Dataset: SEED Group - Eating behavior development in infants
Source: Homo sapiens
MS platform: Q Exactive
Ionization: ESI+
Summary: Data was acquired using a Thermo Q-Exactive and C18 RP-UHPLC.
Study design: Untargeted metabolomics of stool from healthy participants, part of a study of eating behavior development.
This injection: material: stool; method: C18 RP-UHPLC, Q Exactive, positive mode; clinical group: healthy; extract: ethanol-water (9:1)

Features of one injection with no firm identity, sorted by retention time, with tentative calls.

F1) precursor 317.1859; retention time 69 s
strong (>30%): 121.0649 [C8H9O+] 197.1285 [C10H17N2O2+] 317.1857 [precursor]
medium (5-30%): 70.0655 [C4H8N+] 72.0811 [C4H10N+] 86.0965 [C5H12N+] 87.0442 [C4H7O2+] 173.1286 [C8H17N2O2+] 179.1179 [C10H15N2O+]
weak (<5%): 93.0700 [C7H9+] 122.0682 128.1069 [C7H14NO+] 175.0967 201.1234 [C9H17N2O3+]
-> Tentative composition C18H25N2O3+. (p = 0.67)

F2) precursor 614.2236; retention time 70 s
strong (>30%): 287.1274 [C17H19O4+] 305.1378 [C17H21O5+] 329.1381 [C19H21O5+] 341.1393 [C20H21O5+] 431.1705 [C23H27O8+]
medium (5-30%): 70.0656 [C4H8N+] 269.1175 [C17H17O3+] 317.1392 [C18H21O5+] 347.1499 [C19H23O6+] 359.1494 [C20H23O6+] 371.1511
weak (<5%): 299.1282 305.1732 306.1404
-> Tentative composition C31H36NO12+. (p = 0.61)

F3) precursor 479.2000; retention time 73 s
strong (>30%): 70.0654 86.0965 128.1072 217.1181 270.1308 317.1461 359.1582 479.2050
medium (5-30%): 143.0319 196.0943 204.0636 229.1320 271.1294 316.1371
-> Precursor loses C6H10O5 to 317.1461. Low-mass fragments fit 128.1072 C7H14NO+, 86.0965 C5H12N+, 70.0654 C4H8N+. Often a marker: 86.0965 (leucine or isoleucine immonium), 70.0654 (proline immonium); isomers are possible.

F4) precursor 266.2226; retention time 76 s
strong (>30%): 86.0966 [C5H12N+] 156.1385 [C9H18NO+] 266.2223 [precursor]
medium (5-30%): 70.0654 [C4H8N+] 72.0812 [C4H10N+] 84.0809 [C5H10N+] 111.0917 [C6H11N2+] 112.1121 [C7H14N+] 116.0706 121.0649 [C8H9O+] 130.0863
weak (<5%): 69.0702 [C5H9+] 120.0811 [C8H10N+] 129.1021 [C6H13N2O+]
-> Tentative composition C15H28N3O+. (p = 0.59)

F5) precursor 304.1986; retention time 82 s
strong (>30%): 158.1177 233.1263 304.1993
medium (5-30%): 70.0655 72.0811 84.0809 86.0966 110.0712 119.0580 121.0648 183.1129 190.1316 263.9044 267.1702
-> Low-mass fragments fit 158.1177 C8H16NO2+, 121.0648 C8H9O+, 110.0712 C5H8N3+, 86.0966 C5H12N+, 84.0809 C5H10N+, 72.0811 C4H10N+, 70.0655 C4H8N+. Often a marker: 110.0712 (histidine immonium), 86.0966 (leucine or isoleucine immonium), 84.0809 (lysine or pipecolate immonium); isomers are possible.

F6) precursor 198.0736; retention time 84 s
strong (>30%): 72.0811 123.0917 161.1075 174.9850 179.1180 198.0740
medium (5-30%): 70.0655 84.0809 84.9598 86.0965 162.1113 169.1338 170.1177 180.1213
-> Tentative composition C7H13NNaO4+. This ion alone may not settle the call. Some main peaks are unassigned, so the spectrum may be mixed.

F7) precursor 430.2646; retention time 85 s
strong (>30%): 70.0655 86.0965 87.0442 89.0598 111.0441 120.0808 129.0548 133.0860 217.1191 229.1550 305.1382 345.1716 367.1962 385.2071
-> Precursor loses C2H7N to 385.2071. Low-mass fragments fit 129.0548 C6H9O3+, 120.0808 C8H10N+, 111.0441 C6H7O2+, 89.0598 C4H9O2+, 87.0442 C4H7O2+, 86.0965 C5H12N+, 70.0655 C4H8N+. Often a marker: 120.0808 (phenylalanine immonium), 89.0598 (polyethylene glycol unit), 86.0965 (leucine or isoleucine immonium); isomers are possible. Ranked ion formulas (unconfirmed): C18H40NO10+ (score 0.16, explains 72%).

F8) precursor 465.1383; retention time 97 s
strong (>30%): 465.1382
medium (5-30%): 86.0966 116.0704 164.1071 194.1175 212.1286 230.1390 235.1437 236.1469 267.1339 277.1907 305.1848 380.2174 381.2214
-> Low-mass fragments fit 164.1071 C10H14NO+, 116.0704 C5H10NO2+, 86.0966 C5H12N+. Often a marker: 86.0966 (leucine or isoleucine immonium); isomers are possible.

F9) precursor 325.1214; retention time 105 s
strong (>30%): 121.0649 [C8H9O+] 205.0644 [C7H13N2O3S+] 325.1217 [precursor]
medium (5-30%): 70.0655 [C4H8N+] 229.0361
weak (<5%): 72.0811 [C4H10N+] 86.0965 [C5H12N+] 93.0700 [C7H9+] 116.0707 [C5H10NO2+] 213.1237
-> Tentative composition C15H21N2O4S+. (p = 0.60)

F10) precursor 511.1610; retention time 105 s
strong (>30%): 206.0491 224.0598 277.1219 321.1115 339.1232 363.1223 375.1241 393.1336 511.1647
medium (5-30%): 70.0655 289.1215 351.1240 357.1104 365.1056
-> Low-mass fragments fit 70.0655 C4H8N+. Often a marker: 70.0655 (proline immonium); isomers are possible.

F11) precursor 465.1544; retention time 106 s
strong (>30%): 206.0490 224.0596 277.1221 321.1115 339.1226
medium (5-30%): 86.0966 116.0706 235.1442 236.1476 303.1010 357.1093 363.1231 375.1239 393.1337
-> Precursor loses C6H10O5 to 303.1010. Low-mass fragments fit 116.0706 C5H10NO2+, 86.0966 C5H12N+. Often a marker: 86.0966 (leucine or isoleucine immonium); isomers are possible.

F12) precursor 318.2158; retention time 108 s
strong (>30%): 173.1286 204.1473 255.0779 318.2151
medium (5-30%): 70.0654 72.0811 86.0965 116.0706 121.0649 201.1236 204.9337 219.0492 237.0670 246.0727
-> Low-mass fragments fit 173.1286 C8H17N2O2+, 121.0649 C8H9O+, 116.0706 C5H10NO2+, 86.0965 C5H12N+, 72.0811 C4H10N+, 70.0654 C4H8N+. Often a marker: 86.0965 (leucine or isoleucine immonium), 70.0654 (proline immonium); isomers are possible.

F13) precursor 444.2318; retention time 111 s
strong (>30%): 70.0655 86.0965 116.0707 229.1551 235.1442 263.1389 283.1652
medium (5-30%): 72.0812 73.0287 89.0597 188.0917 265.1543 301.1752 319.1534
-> Low-mass fragments fit 116.0707 C5H10NO2+, 89.0597 C4H9O2+, 86.0965 C5H12N+, 73.0287 C3H5O2+, 72.0812 C4H10N+, 70.0655 C4H8N+. Often a marker: 89.0597 (polyethylene glycol unit), 86.0965 (leucine or isoleucine immonium), 70.0655 (proline immonium); isomers are possible.

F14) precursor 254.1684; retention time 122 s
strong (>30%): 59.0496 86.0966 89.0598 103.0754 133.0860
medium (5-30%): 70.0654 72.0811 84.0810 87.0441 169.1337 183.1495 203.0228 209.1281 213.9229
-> Low-mass fragments fit 86.0966 C5H12N+, 84.0810 C5H10N+, 72.0811 C4H10N+, 70.0654 C4H8N+. Often a marker: 86.0966 (leucine or isoleucine immonium), 84.0810 (lysine or pipecolate immonium), 70.0654 (proline immonium); isomers are possible.

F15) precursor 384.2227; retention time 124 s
strong (>30%): 87.0442 [C4H7O2+] 89.0598 [C4H9O2+] 99.0441 [C5H7O2+] 102.0550 133.0859 155.0705 [C8H11O3+] 367.1961 [C16H31O9+]
medium (5-30%): 70.0654 73.0287 [C3H5O2+] 86.0966 111.0441 [C6H7O2+] 217.1070 236.1761 [C15H24O2+•] 339.1378
-> Tentative composition C16H34NO9+. (p = 0.81)

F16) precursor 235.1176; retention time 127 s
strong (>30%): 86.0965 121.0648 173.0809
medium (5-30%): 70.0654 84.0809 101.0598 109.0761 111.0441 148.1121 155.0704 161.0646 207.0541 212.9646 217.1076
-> Precursor loses H2O to 217.1076. Low-mass fragments fit 109.0761 C6H9N2+, 101.0598 C5H9O2+, 86.0965 C5H12N+, 84.0809 C5H10N+, 70.0654 C4H8N+. Often a marker: 86.0965 (leucine or isoleucine immonium), 84.0809 (lysine or pipecolate immonium), 70.0654 (proline immonium); isomers are possible.

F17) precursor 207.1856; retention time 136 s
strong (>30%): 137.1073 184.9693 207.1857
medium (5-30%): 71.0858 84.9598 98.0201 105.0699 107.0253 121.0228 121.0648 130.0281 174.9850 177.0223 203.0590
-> Likely formula C13H22N2 ([M+H]+, ion C13H23N2+).

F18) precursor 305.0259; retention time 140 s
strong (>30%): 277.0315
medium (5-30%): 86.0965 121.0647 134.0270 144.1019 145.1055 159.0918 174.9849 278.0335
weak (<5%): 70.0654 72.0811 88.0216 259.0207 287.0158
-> Precursor loses CO to 277.0315. Ranked ion formulas (unconfirmed): C10H13N2O5S2+ (score 0.64, explains 77%). The first would be C10H12N2O5S2 as [M+H]+. Assuming C10H13N2O5S2+: main product ions: 287.0158 C10H11N2O4S2+, 277.0315 C9H13N2O4S2+, 259.0207 C9H11N2O3S2+, 159.0918 C10H11N2+, 134.0270 C4H8NO2S+, 121.0647 C8H9O+, 88.0216 C3H6NS+, 70.0654 C4H8N+.

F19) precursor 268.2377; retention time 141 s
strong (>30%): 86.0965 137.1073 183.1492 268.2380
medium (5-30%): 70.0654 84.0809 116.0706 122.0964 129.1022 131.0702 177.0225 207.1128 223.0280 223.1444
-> Low-mass fragments fit 137.1073 C8H13N2+, 129.1022 C6H13N2O+, 122.0964 C8H12N+, 86.0965 C5H12N+, 84.0809 C5H10N+, 70.0654 C4H8N+. Often a marker: 86.0965 (leucine or isoleucine immonium), 84.0809 (lysine or pipecolate immonium), 70.0654 (proline immonium); isomers are possible. Ranked ion formulas (unconfirmed): C15H30N3O+ (score 0.20, explains 59%).

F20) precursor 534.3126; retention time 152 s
strong (>30%): 89.0598 [C4H9O2+] 133.0860
medium (5-30%): 69.0339 [C4H5O+] 70.0654 72.0811 83.0493 [C5H7O+] 86.0965 87.0442 [C4H7O2+] 99.0441 [C5H7O2+] 111.0441 [C6H7O2+] 116.0708 129.0547 [C6H9O3+] 173.0810 [C8H13O4+] 177.1122 [C8H17O4+]
-> Tentative composition C22H48NO13+. (p = 0.51)

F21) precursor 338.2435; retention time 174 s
strong (>30%): 338.2438 [precursor]
medium (5-30%): 86.0966 [C5H12N+] 178.0864 [C10H12NO2+] 211.1444 [C11H19N2O2+] 320.1975
weak (<5%): 70.0655 [C4H8N+] 89.0598 103.0391 [C4H7O3+] 120.0808 [C8H10N+] 131.0703 [C6H11O3+] 132.0809 [C9H10N+] 175.1229 [C11H15N2+] 179.0900 296.2328 [C16H30N3O2+]
-> Tentative composition C18H32N3O3+. (p = 0.63)

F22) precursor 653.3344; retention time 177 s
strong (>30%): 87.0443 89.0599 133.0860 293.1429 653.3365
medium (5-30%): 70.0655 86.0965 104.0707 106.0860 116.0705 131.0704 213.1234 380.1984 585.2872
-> Low-mass fragments fit 131.0704 C6H11O3+, 116.0705 C5H10NO2+, 106.0860 C4H12NO2+, 104.0707 C4H10NO2+, 89.0599 C4H9O2+, 87.0443 C4H7O2+, 86.0965 C5H12N+, 70.0655 C4H8N+. Often a marker: 89.0599 (polyethylene glycol unit), 86.0965 (leucine or isoleucine immonium), 70.0655 (proline immonium); isomers are possible.

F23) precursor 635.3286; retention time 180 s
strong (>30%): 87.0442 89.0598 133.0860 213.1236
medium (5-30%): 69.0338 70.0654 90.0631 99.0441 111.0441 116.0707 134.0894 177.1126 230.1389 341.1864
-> Low-mass fragments fit 116.0707 C5H10NO2+, 111.0441 C6H7O2+, 99.0441 C5H7O2+, 89.0598 C4H9O2+, 87.0442 C4H7O2+, 70.0654 C4H8N+, 69.0338 C4H5O+. Often a marker: 89.0598 (polyethylene glycol unit), 70.0654 (proline immonium); isomers are possible.

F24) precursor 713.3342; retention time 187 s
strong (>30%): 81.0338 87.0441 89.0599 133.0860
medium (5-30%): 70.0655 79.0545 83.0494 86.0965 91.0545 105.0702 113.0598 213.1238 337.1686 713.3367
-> Low-mass fragments fit 113.0598 C6H9O2+, 105.0702 C8H9+, 91.0545 C7H7+, 89.0599 C4H9O2+, 87.0441 C4H7O2+, 86.0965 C5H12N+, 83.0494 C5H7O+, 81.0338 C5H5O+, 79.0545 C6H7+, 70.0655 C4H8N+. Often a marker: 89.0599 (polyethylene glycol unit), 86.0965 (leucine or isoleucine immonium), 70.0655 (proline immonium); isomers are possible. Ranked ion formulas (unconfirmed): C30H53N2O17+ (score 0.36, explains 100%).

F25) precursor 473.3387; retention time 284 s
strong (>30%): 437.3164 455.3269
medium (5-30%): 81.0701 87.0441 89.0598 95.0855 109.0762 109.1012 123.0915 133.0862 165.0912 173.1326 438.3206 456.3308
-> Precursor loses H2O to 455.3269, 2 H2O to 437.3164. Low-mass fragments fit 173.1326 C13H17+, 123.0915 C7H11N2+, 109.1012 C8H13+, 109.0762 C6H9N2+, 95.0855 C7H11+, 89.0598 C4H9O2+, 87.0441 C4H7O2+, 81.0701 C6H9+. Often a marker: 89.0598 (polyethylene glycol unit); isomers are possible.

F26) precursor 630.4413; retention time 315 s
strong (>30%): 59.0496 [C3H7O+] 89.0598 [C4H9O2+] 131.0703 [C6H11O3+] 171.1380 [C10H19O2+]
medium (5-30%): 57.0703 [C4H9+] 87.0442 [C4H7O2+] 103.0754 [C5H11O2+] 117.0910 [C6H13O2+] 133.0859 172.1413
weak (<5%): 73.0287 115.0753 [C6H11O2+] 177.1126
-> [M+NH4]+ of C30H60O12; best candidate, uncertain: CCCCCCCC(=O)OCCOCCOCCOCCOCCOCCOCCOCCOCCOCCOCC. (p = 0.63).
Possible structures for C30H60O12 [M+NH4]+ (probability): CCCCCCCC(=O)OCCOCCOCCOCCOCCOCCOCCOCCOCCOCCOCC 63%; not listed 37%

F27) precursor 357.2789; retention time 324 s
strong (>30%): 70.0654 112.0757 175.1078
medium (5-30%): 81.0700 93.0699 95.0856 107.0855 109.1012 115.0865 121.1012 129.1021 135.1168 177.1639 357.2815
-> Low-mass fragments fit 135.1168 C10H15+, 129.1021 C6H13N2O+, 121.1012 C9H13+, 115.0865 C5H11N2O+, 112.0757 C6H10NO+, 109.1012 C8H13+, 107.0855 C8H11+, 95.0856 C7H11+, 93.0699 C7H9+, 81.0700 C6H9+, 70.0654 C4H8N+. Often a marker: 70.0654 (proline immonium); isomers are possible.

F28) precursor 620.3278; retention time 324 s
strong (>30%): 87.0441 [C4H7O2+] 89.0597 [C4H9O2+] 103.0390 [C4H7O3+] 133.0859 143.0340 [C6H7O4+] 145.0496 [C6H9O4+] 185.1324 [C14H17+] 225.0065 [C6H9O7S+] 243.1743 [C17H23O+]
medium (5-30%): 57.0704 [C4H9+] 69.0702 [C5H9+] 71.0858 [C5H11+] 85.1012 [C6H13+] 145.1011 [C11H13+]
-> Likely formula C26H50O13S ([M+NH4]+, ion C26H54NO13S+). A better scan would help confirm this. (p = 0.77)

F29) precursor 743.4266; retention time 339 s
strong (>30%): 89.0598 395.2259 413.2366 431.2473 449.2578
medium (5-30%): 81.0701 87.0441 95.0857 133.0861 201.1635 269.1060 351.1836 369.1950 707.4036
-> Precursor loses 2 H2O to 707.4036. Low-mass fragments fit 95.0857 C7H11+, 89.0598 C4H9O2+, 87.0441 C4H7O2+, 81.0701 C6H9+. Often a marker: 89.0598 (polyethylene glycol unit); isomers are possible.
